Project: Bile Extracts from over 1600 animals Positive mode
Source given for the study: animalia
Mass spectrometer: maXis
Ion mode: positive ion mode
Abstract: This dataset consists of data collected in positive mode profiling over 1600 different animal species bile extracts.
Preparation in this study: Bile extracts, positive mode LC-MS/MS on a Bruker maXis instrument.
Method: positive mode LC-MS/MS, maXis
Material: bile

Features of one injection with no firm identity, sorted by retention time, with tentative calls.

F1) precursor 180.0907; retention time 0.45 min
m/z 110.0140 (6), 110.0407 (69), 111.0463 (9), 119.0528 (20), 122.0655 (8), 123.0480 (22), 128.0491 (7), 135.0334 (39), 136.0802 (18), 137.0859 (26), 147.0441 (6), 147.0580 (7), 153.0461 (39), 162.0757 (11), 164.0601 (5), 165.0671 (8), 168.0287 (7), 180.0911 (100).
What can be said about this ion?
Mass differences fit HNCO to 137.0859, C2H7N to 135.0334.

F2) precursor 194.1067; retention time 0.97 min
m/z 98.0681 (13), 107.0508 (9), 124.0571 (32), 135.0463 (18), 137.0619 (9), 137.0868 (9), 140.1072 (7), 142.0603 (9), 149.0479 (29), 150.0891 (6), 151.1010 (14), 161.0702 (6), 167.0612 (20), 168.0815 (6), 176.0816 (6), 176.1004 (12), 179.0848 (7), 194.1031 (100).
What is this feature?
Mass differences fit HNCO to 151.1010, C2H7N to 149.0479.

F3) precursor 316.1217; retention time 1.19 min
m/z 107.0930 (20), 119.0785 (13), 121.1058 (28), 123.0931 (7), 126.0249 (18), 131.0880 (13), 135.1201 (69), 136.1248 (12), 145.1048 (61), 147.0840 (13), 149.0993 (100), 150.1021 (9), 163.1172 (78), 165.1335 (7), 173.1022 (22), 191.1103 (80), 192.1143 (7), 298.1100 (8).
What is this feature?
Unknown.

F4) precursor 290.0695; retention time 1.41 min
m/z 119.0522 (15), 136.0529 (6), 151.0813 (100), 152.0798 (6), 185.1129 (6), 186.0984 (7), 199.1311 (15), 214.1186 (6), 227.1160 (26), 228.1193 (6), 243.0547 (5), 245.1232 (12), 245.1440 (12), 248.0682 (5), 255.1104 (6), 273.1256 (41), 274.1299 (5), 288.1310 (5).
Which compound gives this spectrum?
Tentative composition C11H16NO6S+. This scan alone may not settle the call. Much of the strong signal is not assigned to this ion.

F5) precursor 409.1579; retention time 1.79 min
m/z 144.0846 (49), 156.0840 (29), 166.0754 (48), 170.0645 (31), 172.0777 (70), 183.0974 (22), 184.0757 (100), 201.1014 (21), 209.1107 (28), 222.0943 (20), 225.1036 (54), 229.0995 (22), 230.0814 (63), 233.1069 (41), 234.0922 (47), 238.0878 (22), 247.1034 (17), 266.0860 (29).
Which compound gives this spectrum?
Mass differences fit C6H10O5 to 247.1034. Candidate ion formulas, none certain: C23H25N2O3S+ 0.19.

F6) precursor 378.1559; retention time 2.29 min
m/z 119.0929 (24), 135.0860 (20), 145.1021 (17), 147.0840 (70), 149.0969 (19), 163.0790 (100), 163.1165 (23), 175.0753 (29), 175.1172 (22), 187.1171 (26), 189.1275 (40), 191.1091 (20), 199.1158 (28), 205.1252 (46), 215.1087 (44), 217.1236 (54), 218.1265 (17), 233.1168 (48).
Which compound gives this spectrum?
Mass differences fit C8H13NO5 to 175.0753.

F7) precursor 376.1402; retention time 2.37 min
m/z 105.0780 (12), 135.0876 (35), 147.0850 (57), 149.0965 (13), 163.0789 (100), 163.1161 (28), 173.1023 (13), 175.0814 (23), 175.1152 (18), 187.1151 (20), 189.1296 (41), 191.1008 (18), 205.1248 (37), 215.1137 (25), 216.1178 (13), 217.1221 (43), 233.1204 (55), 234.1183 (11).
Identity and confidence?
Ion C16H26NO7S+, likely [M+H]+ of C16H25NO7S; structure open. This scan alone may not settle the call. (p = 0.70).
Assigned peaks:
  147.0850 = C7H15OS+
  149.0965 = C10H13O+
  163.0789 = C7H15O2S+
  163.1161 = C8H19OS+
  175.1152 = C9H19OS+
  187.1151 = C10H19OS+
  189.1296 = C10H21OS+
  205.1248 = C10H21O2S+
  217.1221 = C14H17O2+
  233.1204 = C11H21O3S+

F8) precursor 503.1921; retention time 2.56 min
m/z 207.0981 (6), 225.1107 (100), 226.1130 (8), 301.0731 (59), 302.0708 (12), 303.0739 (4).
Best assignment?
Candidate ion formulas, none certain: C25H32N2O7P+ 0.10.

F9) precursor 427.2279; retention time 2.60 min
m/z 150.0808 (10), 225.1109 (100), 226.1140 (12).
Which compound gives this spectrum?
Tentative composition C20H36NaO8+. (p = 0.78)

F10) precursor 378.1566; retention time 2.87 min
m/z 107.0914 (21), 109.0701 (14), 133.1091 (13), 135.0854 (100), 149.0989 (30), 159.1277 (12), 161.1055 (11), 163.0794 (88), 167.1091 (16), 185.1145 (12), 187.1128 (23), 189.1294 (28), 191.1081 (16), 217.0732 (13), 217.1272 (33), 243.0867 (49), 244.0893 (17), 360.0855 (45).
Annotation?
Tentative composition C16H28NO7S+. This ion alone may not settle the call. (p = 0.54).
Assigned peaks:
  149.0989 = C7H17OS+
  163.0794 = C7H15O2S+
  187.1128 = C13H15O+
  189.1294 = C10H21OS+
  217.1272 = C11H21O2S+
  243.0867 = C11H15O6+

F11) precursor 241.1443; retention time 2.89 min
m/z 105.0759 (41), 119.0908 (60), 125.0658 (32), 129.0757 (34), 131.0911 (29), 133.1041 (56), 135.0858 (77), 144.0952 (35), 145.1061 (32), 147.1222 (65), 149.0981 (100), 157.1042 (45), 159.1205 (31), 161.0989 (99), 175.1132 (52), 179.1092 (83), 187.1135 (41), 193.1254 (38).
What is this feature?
Mass differences fit 3 H2O to 187.1135.

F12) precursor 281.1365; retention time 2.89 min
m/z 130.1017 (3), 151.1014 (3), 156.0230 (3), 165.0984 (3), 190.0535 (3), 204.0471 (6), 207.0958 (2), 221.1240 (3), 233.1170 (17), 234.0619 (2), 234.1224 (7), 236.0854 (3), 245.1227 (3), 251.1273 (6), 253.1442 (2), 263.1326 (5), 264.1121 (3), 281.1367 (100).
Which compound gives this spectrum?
Mass differences fit NH3 to 264.1121, CH2O to 251.1273. Candidate ion formulas, none certain: C15H21O5+ 0.19.

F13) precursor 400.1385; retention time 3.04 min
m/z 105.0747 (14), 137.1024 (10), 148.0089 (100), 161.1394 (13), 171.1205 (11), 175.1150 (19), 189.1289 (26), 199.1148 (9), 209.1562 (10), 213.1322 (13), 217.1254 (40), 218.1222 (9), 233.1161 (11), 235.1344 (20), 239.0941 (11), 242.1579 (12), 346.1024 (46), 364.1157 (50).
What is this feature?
Mass differences fit 2 H2O to 364.1157. Fragments with one fitting formula: 161.1394 C6H17N4O+.

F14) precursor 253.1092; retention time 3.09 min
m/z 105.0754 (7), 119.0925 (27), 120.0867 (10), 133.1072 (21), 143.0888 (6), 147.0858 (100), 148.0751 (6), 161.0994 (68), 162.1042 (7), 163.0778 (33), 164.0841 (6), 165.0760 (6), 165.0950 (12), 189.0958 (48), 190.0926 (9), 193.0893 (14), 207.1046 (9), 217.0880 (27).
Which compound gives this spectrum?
Mass differences fit 2 H2O to 217.0880, C2H4O2 to 193.0893.

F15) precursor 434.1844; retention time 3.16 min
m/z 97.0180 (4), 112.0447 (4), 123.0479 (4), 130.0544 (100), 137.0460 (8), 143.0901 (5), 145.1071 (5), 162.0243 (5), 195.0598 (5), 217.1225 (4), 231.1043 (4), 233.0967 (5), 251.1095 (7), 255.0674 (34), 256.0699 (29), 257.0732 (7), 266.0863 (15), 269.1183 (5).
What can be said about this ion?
Not annotated.

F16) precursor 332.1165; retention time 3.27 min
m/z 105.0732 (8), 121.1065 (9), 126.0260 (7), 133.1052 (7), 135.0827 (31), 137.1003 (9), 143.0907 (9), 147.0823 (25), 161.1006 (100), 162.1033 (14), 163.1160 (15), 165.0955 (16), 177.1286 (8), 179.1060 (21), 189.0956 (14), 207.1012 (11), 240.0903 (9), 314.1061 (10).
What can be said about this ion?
Ion C14H22NO6S+, likely [M+H]+ of C14H21NO6S; structure open. (p = 0.82).
Assigned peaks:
  105.0732 = C5H13S+
  133.1052 = C7H17S+
  135.0827 = C6H15OS+
  147.0823 = C7H15OS+
  161.1006 = C8H17OS+
  163.1160 = C8H19OS+
  165.0955 = C7H17O2S+
  177.1286 = C12H17O+
  179.1060 = C11H15O2+
  189.0956 = C9H17O2S+
  207.1012 = C12H15O3+
  240.0903 = C8H18NO5S+ (C6H4O lost)
  314.1061 = C14H20NO5S+ (H2O lost)

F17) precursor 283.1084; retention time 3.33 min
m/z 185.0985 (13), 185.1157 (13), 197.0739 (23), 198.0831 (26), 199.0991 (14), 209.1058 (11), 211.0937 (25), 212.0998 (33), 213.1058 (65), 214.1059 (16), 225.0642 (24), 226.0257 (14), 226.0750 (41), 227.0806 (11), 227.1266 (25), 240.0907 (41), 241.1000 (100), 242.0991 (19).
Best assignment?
Tentative composition C16H15N2O3+. This spectrum alone may not be enough to confirm it. Much of the strong signal is not assigned to this ion.

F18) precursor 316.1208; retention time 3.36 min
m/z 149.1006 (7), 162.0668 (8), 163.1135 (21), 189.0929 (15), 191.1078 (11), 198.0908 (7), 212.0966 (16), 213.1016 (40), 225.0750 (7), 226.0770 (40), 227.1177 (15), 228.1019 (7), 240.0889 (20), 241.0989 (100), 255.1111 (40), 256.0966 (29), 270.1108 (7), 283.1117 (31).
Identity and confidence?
Ion C14H22NO5S+, likely [M+H]+ of C14H21NO5S; structure open. This scan alone may not settle the call. (p = 0.74).
Assigned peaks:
  149.1006 = C7H17OS+
  163.1135 = C8H19OS+
  189.0929 = C9H17O2S+
  191.1078 = C12H15O2+
  198.0908 = C13H12NO+
  212.0966 = C7H18NO4S+
  225.0750 = C11H13O5+ (C3H9NS lost)
  228.1019 = C14H14NO2+ (H8O3S lost)
  240.0889 = C8H18NO5S+ (C6H4 lost)

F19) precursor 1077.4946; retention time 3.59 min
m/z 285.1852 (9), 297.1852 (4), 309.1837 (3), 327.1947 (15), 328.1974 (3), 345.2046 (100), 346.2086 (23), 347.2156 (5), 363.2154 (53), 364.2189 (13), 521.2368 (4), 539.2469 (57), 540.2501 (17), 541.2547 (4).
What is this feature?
Tentative composition C52H82N2NaO16S2+. This ion alone may not settle the call. (p = 0.71)

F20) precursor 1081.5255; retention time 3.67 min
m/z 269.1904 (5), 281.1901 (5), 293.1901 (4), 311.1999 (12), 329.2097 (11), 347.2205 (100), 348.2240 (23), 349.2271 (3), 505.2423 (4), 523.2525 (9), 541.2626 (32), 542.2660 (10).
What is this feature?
Ion C54H81O22+, likely [2M+H]+ of C27H40O11; structure open. This ion alone may not settle the call. (p = 0.88).
Assigned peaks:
  269.1904 = C19H25O+
  281.1901 = C20H25O+
  293.1901 = C21H25O+
  311.1999 = C21H27O2+
  329.2097 = C21H29O3+
  347.2205 = C21H31O4+

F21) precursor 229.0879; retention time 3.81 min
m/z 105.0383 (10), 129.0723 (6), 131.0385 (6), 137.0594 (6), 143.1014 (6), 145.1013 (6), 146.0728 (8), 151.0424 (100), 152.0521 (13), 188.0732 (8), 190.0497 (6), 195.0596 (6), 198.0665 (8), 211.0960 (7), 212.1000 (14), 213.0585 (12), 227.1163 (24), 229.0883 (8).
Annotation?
Mass differences fit C6H6 to 151.0424.

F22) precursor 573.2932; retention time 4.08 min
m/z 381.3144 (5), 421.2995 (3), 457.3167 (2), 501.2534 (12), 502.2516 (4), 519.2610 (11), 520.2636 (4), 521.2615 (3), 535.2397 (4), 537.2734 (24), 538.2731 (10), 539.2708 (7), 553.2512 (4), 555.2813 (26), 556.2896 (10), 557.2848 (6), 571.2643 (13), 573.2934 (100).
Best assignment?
Mass differences fit H2O to 555.2813, 2 H2O to 537.2734, 3 H2O to 519.2610.

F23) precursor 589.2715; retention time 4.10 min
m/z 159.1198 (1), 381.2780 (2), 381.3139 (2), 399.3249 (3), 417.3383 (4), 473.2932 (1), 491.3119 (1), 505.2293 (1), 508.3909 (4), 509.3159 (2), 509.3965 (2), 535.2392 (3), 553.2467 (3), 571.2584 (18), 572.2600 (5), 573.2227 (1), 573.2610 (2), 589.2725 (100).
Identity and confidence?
Mass differences fit H2O to 571.2584, 3 H2O to 535.2392.

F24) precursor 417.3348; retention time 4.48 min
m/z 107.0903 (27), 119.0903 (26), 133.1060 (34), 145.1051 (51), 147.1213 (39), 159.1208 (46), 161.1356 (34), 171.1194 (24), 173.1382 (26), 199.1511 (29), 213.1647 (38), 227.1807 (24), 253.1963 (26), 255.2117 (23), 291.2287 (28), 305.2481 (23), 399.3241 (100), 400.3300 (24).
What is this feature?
Composition C27H45O3+; not identified further. Much of the strong signal is not assigned to this ion.

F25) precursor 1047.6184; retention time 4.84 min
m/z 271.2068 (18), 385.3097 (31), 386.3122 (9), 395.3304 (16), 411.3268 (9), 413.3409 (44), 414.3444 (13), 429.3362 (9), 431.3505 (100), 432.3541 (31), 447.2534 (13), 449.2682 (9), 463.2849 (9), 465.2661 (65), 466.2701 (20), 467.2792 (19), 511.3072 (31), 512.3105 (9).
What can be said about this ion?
Tentative composition C54H95O15S2+. This ion alone may not settle the call. (p = 0.68)
